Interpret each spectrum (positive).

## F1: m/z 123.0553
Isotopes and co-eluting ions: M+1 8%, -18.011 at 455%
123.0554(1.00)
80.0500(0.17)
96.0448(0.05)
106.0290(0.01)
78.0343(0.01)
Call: Likely Nicotinamide, NC(=O)c1cccnc1 or a close isomer (C6H6N2O, [M+H]+). Likely class: Pyridines and derivatives. Retention 4.4 min. CE 30.
Possible structures for C6H6N2O [M+H]+ (probability): 0.45 Nicotinamide, NC(=O)c1cccnc1 | 0.55 something else
Annotated peaks: m/z 78.0343 C5H4N+ loss of CH3NO | m/z 80.0500 C5H6N+ loss of HNCO | m/z 96.0448 C5H6NO+ loss of HCN | m/z 106.0290 C6H4NO+ loss of NH3 | m/z 123.0554 C6H7N2O+ precursor

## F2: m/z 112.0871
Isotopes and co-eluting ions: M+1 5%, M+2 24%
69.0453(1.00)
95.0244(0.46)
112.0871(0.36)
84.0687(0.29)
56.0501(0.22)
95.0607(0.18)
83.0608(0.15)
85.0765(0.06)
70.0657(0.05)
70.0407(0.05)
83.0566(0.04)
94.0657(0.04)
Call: [M+H]+ of C5H9N3; best candidate, uncertain: Histamine, NCCc1c[nH]cn1. Retention 4.3 min. CE 30.
Possible structures for C5H9N3 [M+H]+ (probability): 0.64 Histamine, NCCc1c[nH]cn1 | 0.36 something else
Annotated peaks: m/z 56.0501 C3H6N+ loss of C2H4N2 | m/z 69.0453 C3H5N2+ loss of C2H5N | m/z 70.0657 C4H8N+ loss of CH2N2 | m/z 83.0608 C4H7N2+ loss of CH3N | m/z 85.0765 C4H9N2+ loss of HCN | m/z 95.0607 C5H7N2+ loss of NH3 | m/z 112.0871 C5H10N3+ precursor

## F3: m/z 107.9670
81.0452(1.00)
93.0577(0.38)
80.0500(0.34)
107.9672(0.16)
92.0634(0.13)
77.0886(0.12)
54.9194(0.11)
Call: Unknown. Retention 4.4 min. CE 30.

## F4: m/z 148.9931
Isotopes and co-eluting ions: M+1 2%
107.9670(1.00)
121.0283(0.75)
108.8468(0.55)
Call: Best ion formula, uncertain: C4H6ClN2S+. A better scan would help confirm this. Retention 4.4 min. CE 30.

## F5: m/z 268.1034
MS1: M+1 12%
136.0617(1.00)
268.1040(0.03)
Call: [M+H]+ of C10H13N5O4; best candidate, uncertain: Adenosine, Nc1ncnc2c1ncn2C1OC(CO)C(O)C1O. Retention 4.4 min. CE 30.
Possible structures for C10H13N5O4 [M+H]+ (probability): 0.68 Adenosine, Nc1ncnc2c1ncn2C1OC(CO)C(O)C1O | 0.32 something else
Annotated peaks: m/z 136.0617 C5H6N5+ | m/z 268.1040 C10H14N5O4+ precursor

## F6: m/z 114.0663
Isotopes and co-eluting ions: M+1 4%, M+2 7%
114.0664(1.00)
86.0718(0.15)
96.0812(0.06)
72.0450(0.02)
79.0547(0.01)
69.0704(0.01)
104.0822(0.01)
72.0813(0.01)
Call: [M+H]+ of C4H7N3O, probably Creatinine, CN1CC(=O)NC1=N. Retention 4.3 min. CE 30.
Possible structures (probability): 0.76 Creatinine, CN1CC(=O)NC1=N as [M+H]+ | 0.05 Creatine, CN(CC(=O)O)C(=N)N as [M+H-H2O]+ | 0.19 something else
Annotated peaks: m/z 72.0450 C3H6NO+ loss of CH2N2 | m/z 86.0718 C3H8N3+ loss of CO | m/z 114.0664 C4H8N3O+ precursor

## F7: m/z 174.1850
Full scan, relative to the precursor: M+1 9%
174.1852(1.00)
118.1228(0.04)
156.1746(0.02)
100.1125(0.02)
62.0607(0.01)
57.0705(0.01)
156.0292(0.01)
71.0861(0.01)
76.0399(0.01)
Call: [M+H]+ of C10H23NO, probably 2-(dibutylamino)ethanol, CCCCN(CCO)CCCC. Likely class: Organonitrogen compounds. Retention 4.4 min. CE 30.
Possible structures for C10H23NO [M+H]+ (probability): 0.80 2-(dibutylamino)ethanol, CCCCN(CCO)CCCC | 0.20 something else
Annotated peaks: m/z 57.0705 C4H9+ from *CCCC | m/z 62.0607 C2H8NO+ | m/z 71.0861 C5H11+ | m/z 100.1125 C6H14N+ loss of C4H10O | m/z 118.1228 C6H16NO+ from *N(CCO)CCCC | m/z 156.1746 C10H22N+ loss of H2O | m/z 174.1852 C10H24NO+ precursor

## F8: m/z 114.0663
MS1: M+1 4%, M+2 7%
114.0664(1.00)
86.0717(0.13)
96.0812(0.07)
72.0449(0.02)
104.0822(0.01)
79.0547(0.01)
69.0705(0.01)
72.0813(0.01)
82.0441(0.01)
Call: [M+H]+ of C4H7N3O, probably Creatinine, CN1CC(=O)NC1=N. Retention 4.4 min. CE 30.
Possible structures (probability): 0.76 Creatinine, CN1CC(=O)NC1=N as [M+H]+ | 0.05 Creatine, CN(CC(=O)O)C(=N)N as [M+H-H2O]+ | 0.19 something else
Annotated peaks: m/z 72.0449 C3H6NO+ loss of CH2N2 | m/z 86.0717 C3H8N3+ loss of CO | m/z 114.0664 C4H8N3O+ precursor

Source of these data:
Source: Mus musculus
Mass spectrometer: Thermo Q Exactive HF-X Orbitrap
Study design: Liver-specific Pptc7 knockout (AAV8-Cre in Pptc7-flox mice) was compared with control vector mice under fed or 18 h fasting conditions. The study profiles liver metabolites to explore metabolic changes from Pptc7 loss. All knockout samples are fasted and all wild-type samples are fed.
Run details: extract: acetonitrile/methanol/water 4/4/2; method: HILIC positive mode; material: Liver; genotype: hepatic Pptc7 knockout; treatment: fasting 18 h
Study: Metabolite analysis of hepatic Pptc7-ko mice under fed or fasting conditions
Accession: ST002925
